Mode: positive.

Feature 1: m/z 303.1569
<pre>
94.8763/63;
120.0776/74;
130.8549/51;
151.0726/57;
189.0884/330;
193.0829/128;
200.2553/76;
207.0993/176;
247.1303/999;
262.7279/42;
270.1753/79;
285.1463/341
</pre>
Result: Neutral losses: H2O to 285.1463. Tentative formulas, best first: C16H24NaO4+ (74% of fragment height). Retention 4.1 min.

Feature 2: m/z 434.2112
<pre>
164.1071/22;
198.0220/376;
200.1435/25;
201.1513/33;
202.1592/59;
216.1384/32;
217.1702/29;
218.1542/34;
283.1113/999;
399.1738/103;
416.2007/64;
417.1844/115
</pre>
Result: Neutral losses: NH3 to 417.1844, H2O + NH3 to 399.1738. Tentative formulas, best first: C22H32N3O4S+ (97% of fragment height). Top candidate: [M+H]+ of C22H31N3O4S. Assuming C22H32N3O4S+: fragments: 417.1844 C22H29N2O4S+, 416.2007 C22H30N3O3S+, 399.1738 C22H27N2O3S+, 283.1113 C13H19N2O3S+, 202.1592 C14H20N+, 198.0220 C8H8NO3S+. Retention 7.0 min.

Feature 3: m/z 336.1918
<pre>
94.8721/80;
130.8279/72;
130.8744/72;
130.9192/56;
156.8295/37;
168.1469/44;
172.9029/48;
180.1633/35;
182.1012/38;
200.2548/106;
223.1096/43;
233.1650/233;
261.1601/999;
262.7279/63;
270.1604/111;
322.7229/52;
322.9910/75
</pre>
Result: Neutral losses: C2H5NO2 to 261.1601. Tentative formulas, best first: C17H26N3O4+ (39% of fragment height). Retention 5.9 min.

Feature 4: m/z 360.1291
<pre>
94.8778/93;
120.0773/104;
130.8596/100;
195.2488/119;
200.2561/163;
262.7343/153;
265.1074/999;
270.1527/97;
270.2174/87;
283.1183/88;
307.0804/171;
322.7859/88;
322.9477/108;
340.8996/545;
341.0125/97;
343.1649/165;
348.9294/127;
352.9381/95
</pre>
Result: Composition C15H22NO9+; not identified further. This scan alone may not settle the call. Some main peaks are unassigned, so the spectrum may be mixed. Retention 4.8 min.

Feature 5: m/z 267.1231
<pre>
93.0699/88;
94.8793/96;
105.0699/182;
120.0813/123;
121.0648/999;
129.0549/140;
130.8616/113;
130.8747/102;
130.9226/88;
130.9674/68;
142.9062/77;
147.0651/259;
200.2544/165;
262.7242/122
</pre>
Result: Neutral losses: C6H10O4 to 121.0648, C6H10O5 to 105.0699. Tentative formulas, best first: C14H19O5+ (47% of fragment height). Retention 9.5 min.

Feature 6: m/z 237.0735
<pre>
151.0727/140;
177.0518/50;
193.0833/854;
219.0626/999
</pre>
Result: Neutral losses: H2O to 219.0626, CO2 to 193.0833, C3H2O3 to 151.0727. Retention 3.8 min.

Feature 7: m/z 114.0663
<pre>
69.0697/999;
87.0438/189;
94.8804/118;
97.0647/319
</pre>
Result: Composition C4H8N3O+; not identified further. This scan alone may not settle the call. Some main peaks are unassigned, so the spectrum may be mixed. Retention 4.6 min.

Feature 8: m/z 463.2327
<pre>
120.0835/75;
130.9186/78;
187.1126/118;
189.1274/574 = C13H17O+;
191.1038/92;
200.2548/118;
262.7326/89;
269.1901/999 = C19H25O+;
270.1870/127;
287.1604/195;
287.2009/659 = C19H27O2+;
340.9268/75;
340.9889/340;
343.1594/102;
352.8961/118;
409.2748/106;
427.2655/177;
445.2770/75
</pre>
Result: C25H35O8+; most likely C25H34O8 as [M+H]+. No structure assigned. Estimated probability 0.81. Retention 7.7 min.
Structure candidates for C25H34O8 [M+H]+, most likely first: CC12CCC3C(CC=C4C=C(OC5OC(C(=O)O)C(O)C(O)C5O)CCC43C)C1CCC2=O, p=0.29; 6-dehydrotestosterone 17-glucosiduronic acid, CC12CCC(=O)C=C1C=CC1C2CCC2(C)C(OC3OC(C(=O)O)C(O)C(O)C3O)CCC12, p=0.07; other, p=0.64

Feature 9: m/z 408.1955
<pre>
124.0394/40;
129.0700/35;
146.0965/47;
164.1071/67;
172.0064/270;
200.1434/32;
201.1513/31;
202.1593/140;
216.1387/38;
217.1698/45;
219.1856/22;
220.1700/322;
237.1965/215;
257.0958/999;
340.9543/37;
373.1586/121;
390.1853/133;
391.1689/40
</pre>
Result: Neutral losses: H2O to 390.1853, H2O + NH3 to 373.1586. Retention 9.1 min.

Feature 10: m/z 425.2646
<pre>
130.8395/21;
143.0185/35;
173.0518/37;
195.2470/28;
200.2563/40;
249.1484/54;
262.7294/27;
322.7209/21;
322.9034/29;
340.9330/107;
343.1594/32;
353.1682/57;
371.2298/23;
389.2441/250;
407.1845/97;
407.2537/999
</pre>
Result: Neutral losses: H2O to 407.2537, 2 H2O to 389.2441. Tentative formulas, best first: C20H42O7P+ (35% of fragment height). Retention 5.9 min.

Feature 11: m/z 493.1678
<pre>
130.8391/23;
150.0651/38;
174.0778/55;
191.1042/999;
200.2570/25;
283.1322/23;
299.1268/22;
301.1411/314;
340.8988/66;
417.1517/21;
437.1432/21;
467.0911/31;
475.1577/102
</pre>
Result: Neutral losses: H2O to 475.1577. Tentative formulas, best first: C22H30NaO11+ (62% of fragment height). Top candidate: [M+Na]+ of C22H30O11. Assuming C22H30NaO11+: main product ions: 475.1577 C22H28NaO10+, 301.1411 C16H22NaO4+, 191.1042 C10H16NaO2+. Retention 4.0 min.

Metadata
Sample origin: Homo sapiens
Acquired on: LTQ Orbitrap
Material: urine
Method: positive ionization, DDA, LTQ Orbitrap
Treatment: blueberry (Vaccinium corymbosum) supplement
Time: 360 min
Study: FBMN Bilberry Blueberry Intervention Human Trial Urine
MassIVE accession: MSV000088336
